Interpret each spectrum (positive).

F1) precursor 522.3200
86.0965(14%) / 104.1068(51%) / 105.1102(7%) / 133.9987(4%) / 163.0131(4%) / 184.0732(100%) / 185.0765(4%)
Small ions: 104.1068 C5H14NO+, 86.0965 C5H12N+. Formula: undetermined. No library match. Observed at 4.9 min.

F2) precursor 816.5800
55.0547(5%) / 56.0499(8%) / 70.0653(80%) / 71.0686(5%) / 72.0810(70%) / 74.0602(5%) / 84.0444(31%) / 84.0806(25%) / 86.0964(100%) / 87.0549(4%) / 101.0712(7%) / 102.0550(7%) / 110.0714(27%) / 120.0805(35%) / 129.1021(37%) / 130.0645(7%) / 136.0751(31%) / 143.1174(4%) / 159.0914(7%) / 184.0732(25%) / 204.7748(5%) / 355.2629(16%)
Small ions: 159.0914 C10H11N2+, 136.0751 C8H10NO+, 130.0645 C9H8N+, 129.1021 C6H13N2O+, 120.0805 C8H10N+, 110.0714 C5H8N3+, 102.0550 C4H8NO2+, 101.0712 C4H9N2O+, 86.0964 C5H12N+, 84.0806 C5H10N+, 84.0444 C4H6NO+, 72.0810 C4H10N+, 70.0653 C4H8N+, 56.0499 C3H6N+, 55.0547 C4H7+. Formula: undetermined. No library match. Observed at 4.9 min.

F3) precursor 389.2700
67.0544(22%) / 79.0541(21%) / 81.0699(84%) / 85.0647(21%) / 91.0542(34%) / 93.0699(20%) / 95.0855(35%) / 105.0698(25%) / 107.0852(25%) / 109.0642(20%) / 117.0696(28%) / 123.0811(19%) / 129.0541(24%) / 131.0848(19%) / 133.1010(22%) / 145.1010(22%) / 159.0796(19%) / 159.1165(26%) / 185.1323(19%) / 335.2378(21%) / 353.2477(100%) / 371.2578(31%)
Neutral losses: 3 H2O to 335.2378. Small ions: 159.1165 C12H15+, 145.1010 C11H13+, 133.1010 C10H13+, 131.0848 C10H11+, 129.0541 C6H9O3+, 117.0696 C9H9+, 107.0852 C8H11+, 105.0698 C8H9+, 95.0855 C7H11+, 93.0699 C7H9+, 91.0542 C7H7+, 85.0647 C5H9O+, 81.0699 C6H9+, 79.0541 C6H7+, 67.0544 C5H7+. Formula: undetermined. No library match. Observed at 4.9 min.

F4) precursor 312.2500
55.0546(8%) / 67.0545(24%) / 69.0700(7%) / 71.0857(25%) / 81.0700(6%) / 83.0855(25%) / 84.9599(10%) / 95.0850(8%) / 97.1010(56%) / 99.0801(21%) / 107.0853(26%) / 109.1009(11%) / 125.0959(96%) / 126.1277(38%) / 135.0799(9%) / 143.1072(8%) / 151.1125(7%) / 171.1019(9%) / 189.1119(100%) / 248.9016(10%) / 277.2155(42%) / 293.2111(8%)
Small ions: 109.1009 C8H13+, 107.0853 C8H11+, 99.0801 C6H11O+, 97.1010 C7H13+, 95.0850 C7H11+, 83.0855 C6H11+, 81.0700 C6H9+, 71.0857 C5H11+, 69.0700 C5H9+, 67.0545 C5H7+, 55.0546 C4H7+. Formula: undetermined. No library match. Observed at 5.4 min.

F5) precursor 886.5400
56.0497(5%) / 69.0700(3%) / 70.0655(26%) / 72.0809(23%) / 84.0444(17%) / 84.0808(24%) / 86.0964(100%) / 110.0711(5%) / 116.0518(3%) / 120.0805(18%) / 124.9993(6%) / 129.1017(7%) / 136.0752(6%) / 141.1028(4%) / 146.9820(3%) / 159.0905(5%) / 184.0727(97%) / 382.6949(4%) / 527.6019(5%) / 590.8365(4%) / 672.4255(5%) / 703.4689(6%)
Small ions: 136.0752 C8H10NO+, 129.1017 C6H13N2O+, 120.0805 C8H10N+, 110.0711 C5H8N3+, 86.0964 C5H12N+, 84.0808 C5H10N+, 84.0444 C4H6NO+, 72.0809 C4H10N+, 70.0655 C4H8N+, 56.0497 C3H6N+. Formula: undetermined. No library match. Observed at 5.5 min.

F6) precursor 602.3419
60.0811(3%) / 67.0546(2%) / 69.9901(2%) / 84.0803(3%) / 86.0964(27%) C5H12N+ / 104.1068(100%) C5H14NO+ / 105.1098(3%) / 124.9991(3%) / 146.9808(4%) C2H5NaO4P+ / 164.9466(2%) / 184.0730(87%) / 184.8143(3%) / 419.2748(10%) C23H40NaO5+ / 543.2671(12%) C25H45NaO9P+ (C3H9N lost) / 602.3412(3%) precursor
Tentatively the lipid PC 20:1;O (C28H54NO9P, [M+Na]+). This ion alone may not settle the call. Confidence 0.87. Observed at 4.9 min.

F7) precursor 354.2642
55.0546(12%) C4H7+ / 67.0544(10%) C5H7+ / 71.0855(10%) C5H11+ / 77.9160(7%) / 79.0546(10%) C6H7+ / 81.0699(16%) C6H9+ / 82.0732(6%) / 83.0859(11%) C6H11+ / 91.0543(12%) C7H7+ / 93.0701(11%) C7H9+ / 95.0853(28%) C7H11+ / 97.1006(10%) C7H13+ / 98.9173(7%) / 107.0854(10%) C8H11+ / 119.0851(7%) C9H11+ / 121.1010(11%) C9H13+ / 276.2311(35%) C18H30NO+ (C2H6O3 lost) / 277.2148(15%) C18H29O2+ (C2H7NO2 lost) / 294.2411(100%) / 295.2435(7%) / 336.2527(12%) C20H34NO3+ (H2O lost) / 354.2642(39%) precursor
The ion is C20H36NO4+. Confidence 1.00. Observed at 5.3 min.

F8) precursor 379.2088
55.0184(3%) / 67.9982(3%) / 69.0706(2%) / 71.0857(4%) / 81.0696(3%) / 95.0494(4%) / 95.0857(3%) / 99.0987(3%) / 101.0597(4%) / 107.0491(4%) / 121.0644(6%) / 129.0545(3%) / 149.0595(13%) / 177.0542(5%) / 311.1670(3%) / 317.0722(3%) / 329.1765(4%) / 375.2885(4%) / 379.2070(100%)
Small ions: 129.0545 C6H9O3+, 121.0644 C8H9O+, 107.0491 C7H7O+, 101.0597 C5H9O2+, 95.0857 C7H11+, 95.0494 C6H7O+, 81.0696 C6H9+, 71.0857 C5H11+. Formula: undetermined. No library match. Observed at 5.0 min.

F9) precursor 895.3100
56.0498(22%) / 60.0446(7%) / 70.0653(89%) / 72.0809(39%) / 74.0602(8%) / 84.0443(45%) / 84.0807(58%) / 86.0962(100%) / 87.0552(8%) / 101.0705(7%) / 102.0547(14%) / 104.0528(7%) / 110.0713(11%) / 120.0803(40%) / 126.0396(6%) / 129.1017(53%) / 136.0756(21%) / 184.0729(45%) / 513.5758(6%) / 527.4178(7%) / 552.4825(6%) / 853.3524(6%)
Small ions: 136.0756 C8H10NO+, 129.1017 C6H13N2O+, 120.0803 C8H10N+, 110.0713 C5H8N3+, 102.0547 C4H8NO2+, 101.0705 C4H9N2O+, 87.0552 C3H7N2O+, 86.0962 C5H12N+, 84.0807 C5H10N+, 84.0443 C4H6NO+, 74.0602 C3H8NO+, 72.0809 C4H10N+, 70.0653 C4H8N+, 60.0446 C2H6NO+, 56.0498 C3H6N+. Formula: undetermined. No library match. Observed at 5.5 min.

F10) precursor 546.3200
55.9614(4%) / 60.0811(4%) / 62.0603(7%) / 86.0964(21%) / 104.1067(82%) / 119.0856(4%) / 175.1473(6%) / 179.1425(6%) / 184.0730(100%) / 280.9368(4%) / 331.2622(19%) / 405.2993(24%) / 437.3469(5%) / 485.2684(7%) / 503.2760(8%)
Tentative formulas, best first: C34H44NO5+ 0.70. Assuming C34H44NO5+: main product ions: 485.2684 C32H37O4+, 331.2622 C22H35O2+, 179.1425 C12H19O+, 175.1473 C13H19+, 119.0856 C9H11+, 104.1067 C5H14NO+, 86.0964 C5H12N+, 62.0603 C2H8NO+. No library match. Observed at 5.5 min.

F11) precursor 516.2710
55.0183(7%) C3H3O+ / 62.0602(9%) C2H8NO+ / 91.0542(8%) C7H7+ / 97.0646(29%) C6H9O+ / 104.1071(8%) C5H14NO+ / 105.0697(21%) C8H9+ / 113.0592(20%) C6H9O2+ / 117.0702(8%) C9H9+ / 119.0853(23%) C9H11+ / 123.0803(7%) C8H11O+ / 125.0595(11%) C7H9O2+ / 129.0544(100%) C6H9O3+ / 133.1006(8%) C10H13+ / 155.0105(8%) C3H8O5P+ / 177.0909(10%) C11H13O2+ / 184.0730(34%) C5H15NO4P+ / 189.1634(64%) C14H21+ / 209.0210(40%) C6H10O6P+ / 269.0425(10%) C8H14O8P+ / 283.2058(7%) C20H27O+ / 301.2143(12%) / 375.2529(26%) C23H35O4+
Ion formula probably C25H43NO8P+. Confidence 0.68. Observed at 5.5 min.

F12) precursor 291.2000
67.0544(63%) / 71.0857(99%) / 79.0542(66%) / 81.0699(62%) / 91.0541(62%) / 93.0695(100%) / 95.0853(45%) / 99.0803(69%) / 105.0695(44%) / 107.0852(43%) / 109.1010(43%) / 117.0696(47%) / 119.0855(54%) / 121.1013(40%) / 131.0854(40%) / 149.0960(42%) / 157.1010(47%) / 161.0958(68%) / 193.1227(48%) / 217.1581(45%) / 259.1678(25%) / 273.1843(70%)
Small ions: 99.0803 C6H11O+, 91.0541 C7H7+, 81.0699 C6H9+, 79.0542 C6H7+, 71.0857 C5H11+, 67.0544 C5H7+. Formula: undetermined. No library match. Observed at 5.5 min.

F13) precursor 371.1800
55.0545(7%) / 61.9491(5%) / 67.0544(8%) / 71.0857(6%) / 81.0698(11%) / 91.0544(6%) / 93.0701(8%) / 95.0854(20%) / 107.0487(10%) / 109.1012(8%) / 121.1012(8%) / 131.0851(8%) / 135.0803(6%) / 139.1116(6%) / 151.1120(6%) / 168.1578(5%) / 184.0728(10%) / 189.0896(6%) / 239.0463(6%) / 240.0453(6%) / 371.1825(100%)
Small ions: 151.1120 C10H15O+, 139.1116 C9H15O+, 135.0803 C9H11O+, 131.0851 C10H11+, 121.1012 C9H13+, 109.1012 C8H13+, 107.0487 C7H7O+, 95.0854 C7H11+, 93.0701 C7H9+, 91.0544 C7H7+, 81.0698 C6H9+, 71.0857 C5H11+, 67.0544 C5H7+, 55.0545 C4H7+. Tentative formulas, best first: C17H27N2O7+ 0.30. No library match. Observed at 5.2 min.

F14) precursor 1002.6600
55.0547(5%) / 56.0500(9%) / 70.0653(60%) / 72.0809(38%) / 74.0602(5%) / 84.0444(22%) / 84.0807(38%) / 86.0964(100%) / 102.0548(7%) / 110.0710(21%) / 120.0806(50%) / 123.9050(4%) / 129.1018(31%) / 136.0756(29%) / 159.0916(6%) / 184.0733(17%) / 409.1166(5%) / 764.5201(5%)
Small ions: 159.0916 C10H11N2+, 136.0756 C8H10NO+, 129.1018 C6H13N2O+, 120.0806 C8H10N+, 110.0710 C5H8N3+, 102.0548 C4H8NO2+, 86.0964 C5H12N+, 84.0807 C5H10N+, 84.0444 C4H6NO+, 74.0602 C3H8NO+, 72.0809 C4H10N+, 70.0653 C4H8N+, 56.0500 C3H6N+. Formula: undetermined. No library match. Observed at 5.1 min.

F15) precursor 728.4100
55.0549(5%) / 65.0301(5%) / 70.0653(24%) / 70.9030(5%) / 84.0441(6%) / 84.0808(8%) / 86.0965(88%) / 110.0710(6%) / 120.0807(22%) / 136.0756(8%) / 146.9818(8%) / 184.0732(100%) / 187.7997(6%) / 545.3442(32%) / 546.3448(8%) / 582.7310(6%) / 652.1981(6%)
Small ions: 136.0756 C8H10NO+, 120.0807 C8H10N+, 110.0710 C5H8N3+, 86.0965 C5H12N+, 84.0808 C5H10N+, 84.0441 C4H6NO+, 70.0653 C4H8N+. Formula: undetermined. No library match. Observed at 5.4 min.

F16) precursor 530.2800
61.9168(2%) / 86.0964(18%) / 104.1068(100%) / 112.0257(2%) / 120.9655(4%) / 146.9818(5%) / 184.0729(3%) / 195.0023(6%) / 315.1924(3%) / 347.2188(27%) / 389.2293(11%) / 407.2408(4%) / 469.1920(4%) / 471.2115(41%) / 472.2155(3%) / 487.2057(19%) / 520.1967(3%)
Small ions: 104.1068 C5H14NO+, 86.0964 C5H12N+. Formula: undetermined. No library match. Observed at 4.8 min.

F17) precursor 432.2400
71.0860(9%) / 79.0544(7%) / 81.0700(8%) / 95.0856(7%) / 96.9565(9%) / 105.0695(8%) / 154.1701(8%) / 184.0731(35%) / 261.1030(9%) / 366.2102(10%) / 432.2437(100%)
Small ions: 105.0695 C8H9+, 95.0856 C7H11+, 81.0700 C6H9+, 79.0544 C6H7+, 71.0860 C5H11+. Tentative formulas, best first: C21H38NO6S+ 0.34. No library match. Observed at 5.1 min.

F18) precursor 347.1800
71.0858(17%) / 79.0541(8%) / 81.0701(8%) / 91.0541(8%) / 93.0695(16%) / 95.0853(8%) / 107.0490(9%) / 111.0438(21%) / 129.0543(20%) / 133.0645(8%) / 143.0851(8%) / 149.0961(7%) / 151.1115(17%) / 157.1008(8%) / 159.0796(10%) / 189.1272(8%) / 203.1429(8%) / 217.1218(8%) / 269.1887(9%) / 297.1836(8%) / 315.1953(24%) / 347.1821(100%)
Small ions: 157.1008 C12H13+, 151.1115 C10H15O+, 149.0961 C10H13O+, 143.0851 C11H11+, 129.0543 C6H9O3+, 111.0438 C6H7O2+, 107.0490 C7H7O+, 95.0853 C7H11+, 93.0695 C7H9+, 91.0541 C7H7+, 81.0701 C6H9+, 79.0541 C6H7+, 71.0858 C5H11+. Formula: undetermined. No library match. Observed at 5.3 min.

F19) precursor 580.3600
60.0811(6%) C3H10N+ / 71.0729(1%) / 86.0964(22%) C5H12N+ / 104.1068(73%) C5H14NO+ / 105.1100(2%) / 124.9997(5%) C2H6O4P+ / 184.0730(100%) C5H15NO4P+ / 185.0754(2%) / 562.3447(1%) / 580.3580(3%) precursor
Likely formula C28H54NO9P ([M+H]+, ion C28H55NO9P+). Class: Glycerophospholipids. Confidence 0.91. Observed at 4.9 min.

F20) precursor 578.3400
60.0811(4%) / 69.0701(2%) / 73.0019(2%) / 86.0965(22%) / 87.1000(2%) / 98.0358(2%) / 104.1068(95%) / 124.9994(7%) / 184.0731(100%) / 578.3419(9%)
Small ions: 104.1068 C5H14NO+, 86.0965 C5H12N+. Formula: undetermined. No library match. Observed at 5.3 min.

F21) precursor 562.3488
67.0547(2%) / 83.0857(2%) / 86.0963(16%) C5H12N+ / 95.0855(2%) / 104.1069(75%) C5H14NO+ / 105.1099(3%) / 124.9998(7%) C2H6O4P+ / 130.9726(2%) / 146.9812(2%) / 184.0732(100%) C5H15NO4P+ / 185.0759(2%) / 201.1107(2%) / 539.9990(2%) / 544.3409(4%)
Likely the lipid PC 20:2 (C28H52NO8P, [M+H]+). Confidence 0.83. Observed at 5.2 min.

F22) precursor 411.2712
71.0859(3%) C5H11+ / 79.0545(3%) C6H7+ / 81.0702(3%) C6H9+ / 107.0489(3%) C7H7O+ / 282.0213(3%) / 310.9336(3%) / 411.2719(100%) precursor
Ion formula probably C23H39O6+. This ion alone may not settle the call. Confidence 0.55. Observed at 4.9 min.

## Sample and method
Source: Mus musculus
Instrument: Q Exactive
Preparation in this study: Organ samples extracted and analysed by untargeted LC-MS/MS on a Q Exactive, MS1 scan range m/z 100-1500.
Sample metadata: material: liver; sex: female
Dataset: ABX 3D Mouse Plates 22-28
Keywords: 3DMouse
